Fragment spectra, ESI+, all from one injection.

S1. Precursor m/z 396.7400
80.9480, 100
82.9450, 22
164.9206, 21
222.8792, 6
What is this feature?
Reads as inorganic or metal-containing ion. (p = 0.80). Retention time: 19 s.

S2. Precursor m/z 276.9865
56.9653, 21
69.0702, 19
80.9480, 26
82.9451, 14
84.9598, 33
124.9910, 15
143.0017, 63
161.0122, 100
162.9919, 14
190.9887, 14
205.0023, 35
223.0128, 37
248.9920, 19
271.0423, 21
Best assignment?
Likely calcium adduct ion: CaC7H9O9+. (p = 0.80). Retention time: 22 s.

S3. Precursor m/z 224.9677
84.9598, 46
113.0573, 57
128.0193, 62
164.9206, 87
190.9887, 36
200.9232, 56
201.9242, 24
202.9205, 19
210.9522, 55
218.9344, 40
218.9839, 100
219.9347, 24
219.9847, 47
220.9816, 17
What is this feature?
Reads as inorganic or metal-containing ion. (p = 0.65). Retention time: 22 s.

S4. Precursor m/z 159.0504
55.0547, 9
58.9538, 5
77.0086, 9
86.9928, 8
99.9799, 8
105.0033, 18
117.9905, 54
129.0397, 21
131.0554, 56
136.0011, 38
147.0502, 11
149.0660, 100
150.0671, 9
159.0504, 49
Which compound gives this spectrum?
Likely magnesium adduct ion: MgC5H11O4+. (p = 0.62). Retention time: 22 s.

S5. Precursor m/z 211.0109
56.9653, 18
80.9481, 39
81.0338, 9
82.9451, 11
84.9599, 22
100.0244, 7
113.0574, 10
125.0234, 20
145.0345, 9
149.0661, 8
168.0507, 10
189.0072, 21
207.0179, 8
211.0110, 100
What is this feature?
Unknown. Retention time: 24 s.

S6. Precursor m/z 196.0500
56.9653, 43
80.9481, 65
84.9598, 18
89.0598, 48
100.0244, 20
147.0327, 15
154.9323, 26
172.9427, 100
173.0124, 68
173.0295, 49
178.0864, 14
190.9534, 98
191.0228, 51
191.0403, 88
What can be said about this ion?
By mass alone: 89.0598 C4H9O2+. Possible markers: 89.0598 (polyethylene glycol unit). Retention time: 27 s.

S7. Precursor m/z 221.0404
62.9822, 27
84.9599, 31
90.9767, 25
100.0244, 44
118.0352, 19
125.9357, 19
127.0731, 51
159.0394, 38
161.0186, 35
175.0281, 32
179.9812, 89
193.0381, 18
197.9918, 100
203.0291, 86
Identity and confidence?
Mass differences fit H2O to 203.0291, C2H4O2 to 161.0186. Retention time: 28 s.

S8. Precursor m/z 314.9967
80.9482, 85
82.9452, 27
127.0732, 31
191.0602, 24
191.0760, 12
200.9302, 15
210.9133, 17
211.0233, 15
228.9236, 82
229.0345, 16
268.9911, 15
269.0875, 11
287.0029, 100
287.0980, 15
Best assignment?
Mass differences fit CO to 287.0029, CH2O2 to 268.9911. Retention time: 32 s.

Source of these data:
Source given for the study: environmental samples
Mass spectrometer: Q Exactive
Preparation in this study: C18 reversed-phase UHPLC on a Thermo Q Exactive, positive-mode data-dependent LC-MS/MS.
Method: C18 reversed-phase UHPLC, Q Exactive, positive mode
Study: EMP 500 Metabolomics
Accession: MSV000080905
